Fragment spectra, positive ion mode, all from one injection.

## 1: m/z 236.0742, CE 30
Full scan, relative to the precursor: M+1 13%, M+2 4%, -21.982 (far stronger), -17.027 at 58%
(54.243 6)
(61.175 6)
(62.866 5)
(73.357 5)
(87.627 5)
(92.999 6)
(141.001 20) C6H5O2S+ (loss of C6H9N)
(183.342 6)
(205.562 6)
(214.348 6)
(218.486 8)
(219.047 100) C12H11O2S+ (loss of NH3)
Ion formula C12H14NO2S+; adduct and structure open. Elutes at 840 s.

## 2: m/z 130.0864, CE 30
(56.050 1)
(57.070 2)
(74.097 1)
(84.045 100) C4H6NO+ (loss of C2H6O)
Tentatively Pipecolic acid, O=C(O)C1CCCCN1 (C6H11NO2, [M+H]+). Class: Carboxylic acids and derivatives. The spectrum may be mixed. Elutes at 840 s.
Candidates for C6H11NO2 [M+H]+, with the chance of each: Pipecolic acid, O=C(O)C1CCCCN1, p=0.64 | something else, p=0.36

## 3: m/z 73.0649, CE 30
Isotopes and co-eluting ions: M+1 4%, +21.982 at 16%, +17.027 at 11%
(53.039 2)
(55.055 100) C4H7+ (loss of H2O)
(73.065 25) C4H9O+ precursor
C4H9O+; most likely C4H8O as [M+H]+. No structure assigned. Class: Organooxygen compounds. Elutes at 842 s.
Candidates for C4H8O [M+H]+, with the chance of each: Butanone, CCC(C)=O, p=0.47 | 2-methylpropanal, CC(C)C=O, p=0.11 | something else, p=0.42

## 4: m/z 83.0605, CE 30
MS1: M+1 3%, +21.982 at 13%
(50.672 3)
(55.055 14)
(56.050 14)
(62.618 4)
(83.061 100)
C4H7N2+; most likely C4H6N2 as [M+H]+. No structure assigned. Elutes at 842 s.

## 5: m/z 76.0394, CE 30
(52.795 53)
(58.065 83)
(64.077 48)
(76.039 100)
Ion formula C2H6NO2+; adduct and structure open. A better scan would help confirm this. Some main peaks are unassigned, so the spectrum may be mixed. Elutes at 843 s.

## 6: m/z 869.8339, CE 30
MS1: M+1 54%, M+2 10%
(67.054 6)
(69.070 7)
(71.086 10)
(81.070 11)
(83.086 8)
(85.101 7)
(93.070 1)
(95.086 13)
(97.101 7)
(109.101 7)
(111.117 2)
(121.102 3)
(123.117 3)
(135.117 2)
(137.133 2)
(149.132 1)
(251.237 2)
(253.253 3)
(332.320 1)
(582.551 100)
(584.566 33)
By mass alone: 109.101 C8H13+, 97.101 C7H13+, 95.086 C7H11+, 85.101 C6H13+, 83.086 C6H11+, 81.070 C6H9+, 71.086 C5H11+, 69.070 C5H9+, 67.054 C5H7+. Formula: undetermined. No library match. Elutes at 843 s.

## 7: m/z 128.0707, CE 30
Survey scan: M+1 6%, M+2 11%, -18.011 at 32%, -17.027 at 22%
(51.561 11)
(72.824 10)
(82.065 58) C5H8N+ (loss of CH2O2)
(100.076 12) C5H10NO+ (loss of CO)
(125.456 12)
(128.071 100) C6H10NO2+ precursor
Ion formula C6H10NO2+; adduct and structure open. Class: Carboxylic acids and derivatives. A better scan would help confirm this. Elutes at 844 s.

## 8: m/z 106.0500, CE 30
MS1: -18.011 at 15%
(60.045 100) C2H6NO+ (loss of CH2O2)
(64.927 17)
(78.301 3)
(88.039 15) C3H6NO2+ (loss of H2O)
Tentatively SERINE, NC(CO)C(=O)O (C3H7NO3, [M+H]+). Class: Carboxylic acids and derivatives. Elutes at 844 s.
Candidates for C3H7NO3 [M+H]+, with the chance of each: SERINE, NC(CO)C(=O)O, p=0.62 | something else, p=0.38

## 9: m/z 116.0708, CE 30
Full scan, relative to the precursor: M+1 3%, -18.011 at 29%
(61.682 2)
(70.065 100) C4H8N+ (loss of CH2O2)
(70.165 2)
(71.953 2)
(108.629 2)
(116.071 33) C5H10NO2+ precursor
C5H10NO2+; most likely C5H9NO2 as [M+H]+. No structure assigned. Class: Carboxylic acids and derivatives. A better scan would help confirm this. Elutes at 844 s.
Candidates for C5H9NO2 [M+H]+, with the chance of each: Proline, O=C(O)C1CCCN1, p=0.32 | something else, p=0.68

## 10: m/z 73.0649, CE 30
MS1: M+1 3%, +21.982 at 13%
(53.039 2)
(55.055 100) C4H7+ (loss of H2O)
(73.065 21) C4H9O+ precursor
C4H9O+; most likely C4H8O as [M+H]+. No structure assigned. Class: Organooxygen compounds. Elutes at 846 s.
Candidates for C4H8O [M+H]+, with the chance of each: Butanone, CCC(C)=O, p=0.47 | 2-methylpropanal, CC(C)C=O, p=0.11 | something else, p=0.42

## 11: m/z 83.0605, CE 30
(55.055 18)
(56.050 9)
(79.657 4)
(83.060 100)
C4H7N2+; most likely C4H6N2 as [M+H]+. No structure assigned. Elutes at 846 s.

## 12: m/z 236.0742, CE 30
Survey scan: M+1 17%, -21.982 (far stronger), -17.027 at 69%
(51.651 7)
(71.695 8)
(86.910 8)
(111.301 9)
(141.000 15) C6H5O2S+ (loss of C6H9N)
(219.048 100) C12H11O2S+ (loss of NH3)
Ion formula C12H14NO2S+; adduct and structure open. Elutes at 847 s.

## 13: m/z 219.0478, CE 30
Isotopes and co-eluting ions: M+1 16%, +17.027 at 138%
(53.039 17) C4H5+
(77.039 2)
(95.049 52) C6H7O+
(105.045 22)
(141.001 87) C6H5O2S+ (loss of C6H6)
(219.048 100) C12H11O2S+ precursor
[M+H]+ of C12H10O2S, probably Diphenylsulfone, O=S(=O)(c1ccccc1)c1ccccc1. Class: Benzene and substituted derivatives. Elutes at 847 s.
Candidates for C12H10O2S [M+H]+, with the chance of each: Diphenylsulfone, O=S(=O)(c1ccccc1)c1ccccc1, p=0.90 | something else, p=0.10

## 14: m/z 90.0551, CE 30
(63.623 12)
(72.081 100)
Ion formula C3H8NO2+; adduct and structure open. A better scan would help confirm this. Some main peaks are unassigned, so the spectrum may be mixed. Elutes at 848 s.

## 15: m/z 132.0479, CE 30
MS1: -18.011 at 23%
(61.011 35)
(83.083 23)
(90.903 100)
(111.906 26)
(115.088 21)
Ion formula probably C5H10NOS+. Some main peaks are unassigned, so the spectrum may be mixed. Elutes at 848 s.

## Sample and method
Sample origin: Arabidopsis thaliana
MS platform: Thermo Q Exactive HF hybrid Orbitrap
Sample: material: plant tissue; method: HILIC amide, positive mode
Study: Arabidopsis Nit1 knockout metabolomics
Accession: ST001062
